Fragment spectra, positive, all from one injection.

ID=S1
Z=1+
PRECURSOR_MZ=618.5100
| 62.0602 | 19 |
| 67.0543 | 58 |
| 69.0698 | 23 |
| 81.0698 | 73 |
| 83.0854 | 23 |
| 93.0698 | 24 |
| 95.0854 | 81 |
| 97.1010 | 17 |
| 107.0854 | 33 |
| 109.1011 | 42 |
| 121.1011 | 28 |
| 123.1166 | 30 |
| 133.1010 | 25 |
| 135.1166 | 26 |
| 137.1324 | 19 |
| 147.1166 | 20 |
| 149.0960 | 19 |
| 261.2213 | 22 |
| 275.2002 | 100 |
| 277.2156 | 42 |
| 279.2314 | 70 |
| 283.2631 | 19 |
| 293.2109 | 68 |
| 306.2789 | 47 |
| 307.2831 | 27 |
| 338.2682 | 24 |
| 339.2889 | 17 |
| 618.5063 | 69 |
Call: Candidate ion formulas, none certain: C38H68NO5+ (score 0.40, explains 96%). Fragments with one fitting formula: 149.0960 C10H13O+, 147.1166 C11H15+, 137.1324 C10H17+, 135.1166 C10H15+, 133.1010 C10H13+, 123.1166 C9H15+, 109.1011 C8H13+, 107.0854 C8H11+, 97.1010 C7H13+, 95.0854 C7H11+, 93.0698 C7H9+, 83.0854 C6H11+, 81.0698 C6H9+, 69.0698 C5H9+, 67.0543 C5H7+, 62.0602 C2H8NO+. tR 575 s.

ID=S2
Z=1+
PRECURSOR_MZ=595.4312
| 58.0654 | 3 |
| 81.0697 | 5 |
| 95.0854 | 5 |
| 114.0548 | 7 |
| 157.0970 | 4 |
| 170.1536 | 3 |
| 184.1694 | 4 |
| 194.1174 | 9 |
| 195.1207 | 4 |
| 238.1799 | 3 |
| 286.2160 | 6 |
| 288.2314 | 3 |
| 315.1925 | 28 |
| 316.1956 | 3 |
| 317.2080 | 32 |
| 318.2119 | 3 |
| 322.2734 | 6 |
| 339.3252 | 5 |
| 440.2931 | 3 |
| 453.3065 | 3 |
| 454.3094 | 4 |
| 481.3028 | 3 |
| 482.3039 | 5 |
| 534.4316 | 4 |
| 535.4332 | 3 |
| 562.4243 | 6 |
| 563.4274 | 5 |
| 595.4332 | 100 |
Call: C36H60NaO5+; most likely C36H60O5 as [M+Na]+. No structure assigned. This scan alone may not settle the call. tR 577 s.
Peak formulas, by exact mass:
  m/z 81.0697 C6H9+
  m/z 95.0854 C7H11+
  m/z 315.1925 C18H28NaO3+
  m/z 317.2080 C18H30NaO3+
  m/z 339.3252 C22H43O2+
  m/z 595.4332 C36H60NaO5+ (precursor)

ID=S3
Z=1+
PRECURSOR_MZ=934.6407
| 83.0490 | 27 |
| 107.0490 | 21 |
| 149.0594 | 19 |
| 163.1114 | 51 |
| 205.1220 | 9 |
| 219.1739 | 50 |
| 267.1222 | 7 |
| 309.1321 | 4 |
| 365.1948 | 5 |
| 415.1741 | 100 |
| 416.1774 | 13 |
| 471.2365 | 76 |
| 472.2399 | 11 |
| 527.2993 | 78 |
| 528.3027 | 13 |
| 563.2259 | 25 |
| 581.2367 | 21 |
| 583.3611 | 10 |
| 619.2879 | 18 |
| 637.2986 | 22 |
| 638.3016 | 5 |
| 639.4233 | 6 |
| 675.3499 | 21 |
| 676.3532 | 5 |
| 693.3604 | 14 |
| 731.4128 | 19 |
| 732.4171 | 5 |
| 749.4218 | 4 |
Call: Likely CC(C)(C)c1cc(CCC(=O)OCC(CO)(COC(=O)CCc2cc(C(C)(C)C)c(O)c(C(C)(C)C)c2)COC(=O)CCc2cc(C(C)(C)C)c(O)c(C(C)(C)C)c2)cc(C(C)(C)C)c1O (C56H84O10, [M+NH4]+). tR 575 s.
Peak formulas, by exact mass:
  m/z 83.0490 C5H7O+
  m/z 107.0490 C7H7O+ hydroxybenzyl
  m/z 149.0594 C9H9O2+
  m/z 163.1114 C11H15O+
  m/z 205.1220 C13H17O2+
  m/z 219.1739 C15H23O+ from *Cc1cc(C(C)(C)C)c(O)c(C(C)(C)C)c1
  m/z 267.1222 C14H19O5+
  m/z 309.1321 C16H21O6+
  m/z 365.1948 C20H29O6+
  m/z 415.1741 C23H27O7+
  m/z 471.2365 C27H35O7+
  m/z 527.2993 C31H43O7+
  m/z 581.2367 C32H37O10+
  m/z 583.3611 C35H51O7+
  m/z 637.2986 C36H45O10+
  m/z 639.4233 C39H59O7+
  m/z 693.3604 C40H53O10+
Candidates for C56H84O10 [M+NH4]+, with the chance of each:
  CC(C)(C)c1cc(CCC(=O)OCC(CO)(COC(=O)CCc2cc(C(C)(C)C)c(O)c(C(C)(C)C)c2)COC(=O)CCc2cc(C(C)(C)C)c(O)c(C(C)(C)C)c2)cc(C(C)(C)C)c1O, p=0.75
  none of these, p=0.25

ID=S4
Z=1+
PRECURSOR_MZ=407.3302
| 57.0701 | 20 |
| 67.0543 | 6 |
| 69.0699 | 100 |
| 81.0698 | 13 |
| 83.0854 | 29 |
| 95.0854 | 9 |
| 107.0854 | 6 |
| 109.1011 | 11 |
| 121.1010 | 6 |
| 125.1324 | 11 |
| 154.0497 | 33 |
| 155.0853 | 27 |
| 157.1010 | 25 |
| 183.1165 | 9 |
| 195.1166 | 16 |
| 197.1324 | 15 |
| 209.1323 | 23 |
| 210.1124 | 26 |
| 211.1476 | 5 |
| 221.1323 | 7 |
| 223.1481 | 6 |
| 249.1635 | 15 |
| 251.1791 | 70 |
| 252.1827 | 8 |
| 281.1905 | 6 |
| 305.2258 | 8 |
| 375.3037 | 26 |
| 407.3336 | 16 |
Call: Tentative composition C29H43O+. tR 577 s.
Peak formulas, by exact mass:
  m/z 57.0701 C4H9+
  m/z 67.0543 C5H7+
  m/z 69.0699 C5H9+
  m/z 81.0698 C6H9+
  m/z 83.0854 C6H11+
  m/z 95.0854 C7H11+
  m/z 107.0854 C8H11+
  m/z 109.1011 C8H13+
  m/z 125.1324 C9H17+
  m/z 155.0853 C12H11+
  m/z 157.1010 C12H13+
  m/z 183.1165 C14H15+
  m/z 195.1166 C15H15+
  m/z 197.1324 C15H17+
  m/z 209.1323 C16H17+ (loss of C13H26O)
  m/z 211.1476 C16H19+ (loss of C13H24O)
  m/z 221.1323 C17H17+ (loss of C12H26O)
  m/z 223.1481 C17H19+ (loss of C12H24O)
  m/z 249.1635 C19H21+ (loss of C10H22O)
  m/z 251.1791 C19H23+ (loss of C10H20O)
  m/z 281.1905 C20H25O+ (loss of C9H18)
  m/z 305.2258 C23H29+ (loss of C6H14O)
  m/z 375.3037 C28H39+ (loss of CH4O)
  m/z 407.3336 C29H43O+ (precursor)
Candidates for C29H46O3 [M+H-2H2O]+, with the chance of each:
  COC1C=C2C(=CCC3(C)C2CCC3C(C)C=CC(C)C(C)C)C2(C)CCC(O)CC12O, p=0.17
  none of these, p=0.83

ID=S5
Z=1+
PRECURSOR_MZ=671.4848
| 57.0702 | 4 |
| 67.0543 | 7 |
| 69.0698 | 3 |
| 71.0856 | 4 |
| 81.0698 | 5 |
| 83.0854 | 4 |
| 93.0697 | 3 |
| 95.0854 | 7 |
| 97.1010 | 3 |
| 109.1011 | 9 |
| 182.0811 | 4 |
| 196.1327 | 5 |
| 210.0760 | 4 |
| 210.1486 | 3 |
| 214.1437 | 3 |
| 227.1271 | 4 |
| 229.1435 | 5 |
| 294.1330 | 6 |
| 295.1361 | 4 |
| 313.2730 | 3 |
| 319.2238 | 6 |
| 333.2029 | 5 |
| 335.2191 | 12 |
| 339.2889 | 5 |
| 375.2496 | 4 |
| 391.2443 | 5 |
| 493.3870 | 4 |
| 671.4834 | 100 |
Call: Fragments with one fitting formula: 109.1011 C8H13+, 97.1010 C7H13+, 95.0854 C7H11+, 93.0697 C7H9+, 83.0854 C6H11+, 81.0698 C6H9+, 71.0856 C5H11+, 69.0698 C5H9+, 67.0543 C5H7+, 57.0702 C4H9+. tR 577 s.

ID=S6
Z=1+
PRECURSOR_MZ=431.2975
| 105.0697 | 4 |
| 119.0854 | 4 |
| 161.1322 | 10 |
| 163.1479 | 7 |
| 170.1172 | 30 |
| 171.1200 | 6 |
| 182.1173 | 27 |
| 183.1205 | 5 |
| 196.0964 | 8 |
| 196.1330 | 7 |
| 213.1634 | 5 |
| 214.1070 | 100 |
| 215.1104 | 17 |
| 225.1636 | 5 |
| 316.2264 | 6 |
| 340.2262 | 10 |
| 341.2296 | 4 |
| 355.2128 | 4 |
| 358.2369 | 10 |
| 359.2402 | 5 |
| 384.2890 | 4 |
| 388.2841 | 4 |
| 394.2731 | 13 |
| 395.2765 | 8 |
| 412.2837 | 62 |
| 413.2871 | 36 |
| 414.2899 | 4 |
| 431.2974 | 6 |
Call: [M+H]+ of C26H39NO4; best candidate, uncertain: CCC(C)c1c(O)c(C(=O)C2C3C(C)CC(C)CC3C=CC2C2(C)OC2C)c(O)n1C. The selected precursor is its M+1 isotope peak. tR 576 s.

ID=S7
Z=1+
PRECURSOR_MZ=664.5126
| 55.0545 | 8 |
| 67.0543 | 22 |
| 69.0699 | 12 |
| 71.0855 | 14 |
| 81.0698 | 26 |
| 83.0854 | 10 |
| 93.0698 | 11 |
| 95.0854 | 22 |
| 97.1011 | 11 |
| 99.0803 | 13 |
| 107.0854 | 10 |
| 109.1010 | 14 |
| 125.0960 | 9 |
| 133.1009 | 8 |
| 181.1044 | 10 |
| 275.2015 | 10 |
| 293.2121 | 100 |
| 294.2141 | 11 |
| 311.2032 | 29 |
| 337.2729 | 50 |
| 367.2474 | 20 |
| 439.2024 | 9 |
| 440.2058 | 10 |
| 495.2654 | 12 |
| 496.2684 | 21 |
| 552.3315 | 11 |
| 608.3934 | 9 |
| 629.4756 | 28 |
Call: C39H70NO7+; most likely C39H66O7 as [M+NH4]+. No structure assigned. This scan alone may not settle the call. tR 578 s.
Peak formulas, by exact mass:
  m/z 55.0545 C4H7+
  m/z 67.0543 C5H7+
  m/z 69.0699 C5H9+
  m/z 71.0855 C5H11+
  m/z 81.0698 C6H9+
  m/z 83.0854 C6H11+
  m/z 93.0698 C7H9+
  m/z 95.0854 C7H11+
  m/z 97.1011 C7H13+
  m/z 99.0803 C6H11O+
  m/z 107.0854 C8H11+
  m/z 109.1010 C8H13+
  m/z 125.0960 C8H13O+
  m/z 133.1009 C10H13+
  m/z 337.2729 C21H37O3+
  m/z 367.2474 C21H35O5+
  m/z 629.4756 C39H65O6+ (loss of H2O + NH3)

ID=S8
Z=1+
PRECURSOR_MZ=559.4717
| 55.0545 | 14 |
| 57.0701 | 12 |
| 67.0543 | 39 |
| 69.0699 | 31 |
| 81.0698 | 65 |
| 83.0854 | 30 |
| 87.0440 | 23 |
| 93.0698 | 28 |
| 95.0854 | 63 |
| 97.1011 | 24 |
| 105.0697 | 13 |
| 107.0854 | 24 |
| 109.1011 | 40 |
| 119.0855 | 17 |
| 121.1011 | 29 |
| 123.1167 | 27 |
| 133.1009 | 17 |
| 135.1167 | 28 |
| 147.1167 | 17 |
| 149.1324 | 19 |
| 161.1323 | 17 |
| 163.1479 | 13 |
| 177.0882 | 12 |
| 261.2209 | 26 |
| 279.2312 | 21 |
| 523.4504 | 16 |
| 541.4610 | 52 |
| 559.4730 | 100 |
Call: Mass differences fit H2O to 541.4610, 2 H2O to 523.4504. Fragments with one fitting formula: 163.1479 C12H19+, 161.1323 C12H17+, 149.1324 C11H17+, 147.1167 C11H15+, 135.1167 C10H15+, 133.1009 C10H13+, 123.1167 C9H15+, 119.0855 C9H11+, 109.1011 C8H13+, 107.0854 C8H11+, 105.0697 C8H9+, 97.1011 C7H13+, 95.0854 C7H11+, 93.0698 C7H9+, 87.0440 C4H7O2+, 83.0854 C6H11+, 81.0698 C6H9+, 69.0699 C5H9+, 67.0543 C5H7+, 57.0701 C4H9+, 55.0545 C4H7+. tR 575 s.

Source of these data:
Organism: Alternaria
Acquired on: Q Exactive
Preparation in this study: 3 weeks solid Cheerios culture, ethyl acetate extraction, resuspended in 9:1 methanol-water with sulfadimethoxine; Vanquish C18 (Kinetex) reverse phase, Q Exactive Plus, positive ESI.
Material: fungal culture extract
Extract: ethyl acetate
Method: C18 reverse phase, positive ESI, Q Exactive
Time: 3 weeks
Study: Chemical and Genetic Fungal Diversity
